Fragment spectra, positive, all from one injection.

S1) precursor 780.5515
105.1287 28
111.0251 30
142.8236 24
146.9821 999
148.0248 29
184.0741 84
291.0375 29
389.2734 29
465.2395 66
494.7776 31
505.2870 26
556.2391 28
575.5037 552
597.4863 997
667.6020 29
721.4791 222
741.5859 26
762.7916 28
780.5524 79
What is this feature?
Likely formula C42H80NO8P ([M+Na]+, ion C42H80NNaO8P+). Class: Glycerophospholipids. RT = 1143 s.
Annotated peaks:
  m/z 780.5524 C42H80NNaO8P+ precursor
  m/z 721.4791 C39H71NaO8P+ (C3H9N lost)
  m/z 465.2395 C23H39NaO6P+
  m/z 146.9821 C2H5NaO4P+

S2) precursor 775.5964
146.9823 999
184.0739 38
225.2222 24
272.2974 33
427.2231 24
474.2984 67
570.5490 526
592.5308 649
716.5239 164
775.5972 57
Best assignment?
Tentative composition C42H84N2O8P+. A better scan would help confirm this. RT = 1159 s.
Annotated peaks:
  m/z 775.5972 C42H84N2O8P+ precursor
  m/z 716.5239 C39H75NO8P+ (C3H9N lost)
  m/z 592.5308 C37H70NO4+ (C5H14NO4P lost)
  m/z 474.2984 C24H45NO6P+

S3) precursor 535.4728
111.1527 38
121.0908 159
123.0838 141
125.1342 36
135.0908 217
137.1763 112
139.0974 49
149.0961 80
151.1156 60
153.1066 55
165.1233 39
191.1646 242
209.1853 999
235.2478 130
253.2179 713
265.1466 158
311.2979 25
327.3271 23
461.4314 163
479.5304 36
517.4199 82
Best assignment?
Tentative composition C34H63O4+. A better scan would help confirm this. RT = 1078 s

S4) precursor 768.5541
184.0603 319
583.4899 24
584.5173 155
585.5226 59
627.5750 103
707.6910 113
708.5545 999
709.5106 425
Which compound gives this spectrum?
Tentative composition C43H79NO8P+. RT = 1069 s

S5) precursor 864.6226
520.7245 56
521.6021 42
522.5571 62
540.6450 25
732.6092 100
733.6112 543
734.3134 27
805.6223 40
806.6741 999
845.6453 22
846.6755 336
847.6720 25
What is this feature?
Tentative composition C46H88NO13+. The selected precursor is its M+2 isotope peak. RT = 1100 s

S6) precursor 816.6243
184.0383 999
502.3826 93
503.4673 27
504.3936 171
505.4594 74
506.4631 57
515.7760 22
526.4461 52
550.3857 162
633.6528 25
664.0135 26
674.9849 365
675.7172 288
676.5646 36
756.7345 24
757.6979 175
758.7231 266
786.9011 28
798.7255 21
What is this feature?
Tentative composition C44H87N3O8P+. This ion alone may not settle the call. RT = 1153 s.
Annotated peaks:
  m/z 550.3857 C28H57NO7P+
  m/z 526.4461 C31H60NO5+
  m/z 505.4594 C28H61N2O5+
  m/z 504.3936 C26H55N3O4P+
  m/z 184.0383 C4H11NO5P+

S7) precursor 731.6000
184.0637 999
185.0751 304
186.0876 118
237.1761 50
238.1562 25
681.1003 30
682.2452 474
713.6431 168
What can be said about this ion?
Tentative composition C41H82N2O6P+. The selected precursor is its M+2 isotope peak. RT = 1113 s

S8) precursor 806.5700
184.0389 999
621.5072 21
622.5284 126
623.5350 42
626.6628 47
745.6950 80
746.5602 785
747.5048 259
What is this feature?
Tentative composition C46H81NO8P+. RT = 1082 s

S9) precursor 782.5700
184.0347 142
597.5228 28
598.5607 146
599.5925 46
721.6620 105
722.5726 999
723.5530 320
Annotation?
Tentative composition C44H81NO8P+. RT = 1143 s

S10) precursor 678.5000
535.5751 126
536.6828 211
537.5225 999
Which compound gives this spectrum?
Tentative composition C44H69ClNO2+. A better scan would help confirm this. RT = 1083 s

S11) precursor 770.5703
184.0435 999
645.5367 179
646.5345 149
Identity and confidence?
Tentative composition C43H81NO8P+. RT = 1086 s.
Annotated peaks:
  m/z 646.5345 C40H73NO3P+ (C3H8O5 lost)
  m/z 645.5367 C41H74O3P+ (C2H7NO5 lost)

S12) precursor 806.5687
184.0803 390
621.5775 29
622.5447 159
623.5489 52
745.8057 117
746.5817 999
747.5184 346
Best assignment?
Tentative composition C46H81NO8P+. A better scan would help confirm this. RT = 1061 s

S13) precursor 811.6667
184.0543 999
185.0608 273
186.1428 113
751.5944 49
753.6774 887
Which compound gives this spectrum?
Tentative composition C47H92N2O6P+. A better scan would help confirm this. RT = 1160 s.
Annotated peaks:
  m/z 185.0608 C12H9O2+

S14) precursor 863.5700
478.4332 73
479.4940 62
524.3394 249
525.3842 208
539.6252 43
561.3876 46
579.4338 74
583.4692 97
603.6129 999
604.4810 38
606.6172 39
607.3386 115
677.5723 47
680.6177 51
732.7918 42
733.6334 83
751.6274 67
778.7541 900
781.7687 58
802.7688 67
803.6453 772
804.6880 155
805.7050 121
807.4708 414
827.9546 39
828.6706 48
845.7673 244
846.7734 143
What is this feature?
Tentative composition C45H84O13P+. A better scan would help confirm this. Some main peaks are unassigned, so the spectrum may be mixed. RT = 1041 s

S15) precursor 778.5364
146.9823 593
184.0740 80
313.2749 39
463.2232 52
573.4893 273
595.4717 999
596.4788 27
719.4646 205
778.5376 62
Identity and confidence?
Tentative composition C42H78NNaO8P+. Class: Glycerophospholipids. RT = 1073 s.
Annotated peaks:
  m/z 778.5376 C42H78NNaO8P+ precursor
  m/z 719.4646 C39H69NaO8P+ (C3H9N lost)
  m/z 463.2232 C23H37NaO6P+
  m/z 146.9823 C2H5NaO4P+

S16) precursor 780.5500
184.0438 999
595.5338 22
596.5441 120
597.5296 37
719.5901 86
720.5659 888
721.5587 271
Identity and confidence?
Likely the lipid PC 36:5 (C44H78NO8P, [M+H]+). RT = 1052 s

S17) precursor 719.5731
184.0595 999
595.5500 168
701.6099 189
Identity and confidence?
Tentative composition C39H80N2O7P+. A better scan would help confirm this. RT = 1047 s

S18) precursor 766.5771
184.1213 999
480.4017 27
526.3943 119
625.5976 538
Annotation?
Tentative composition C44H81NO7P+. A better scan would help confirm this. Some main peaks are unassigned, so the spectrum may be mixed. RT = 1173 s

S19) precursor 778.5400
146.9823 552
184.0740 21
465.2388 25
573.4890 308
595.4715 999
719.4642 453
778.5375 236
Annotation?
Tentative composition C42H78NNaO8P+. Class: Glycerophospholipids. RT = 1044 s.
Annotated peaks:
  m/z 778.5375 C42H78NNaO8P+ precursor
  m/z 719.4642 C39H69NaO8P+ (C3H9N lost)
  m/z 146.9823 C2H5NaO4P+

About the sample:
Acquired on: LTQ Velos ETD
Preparation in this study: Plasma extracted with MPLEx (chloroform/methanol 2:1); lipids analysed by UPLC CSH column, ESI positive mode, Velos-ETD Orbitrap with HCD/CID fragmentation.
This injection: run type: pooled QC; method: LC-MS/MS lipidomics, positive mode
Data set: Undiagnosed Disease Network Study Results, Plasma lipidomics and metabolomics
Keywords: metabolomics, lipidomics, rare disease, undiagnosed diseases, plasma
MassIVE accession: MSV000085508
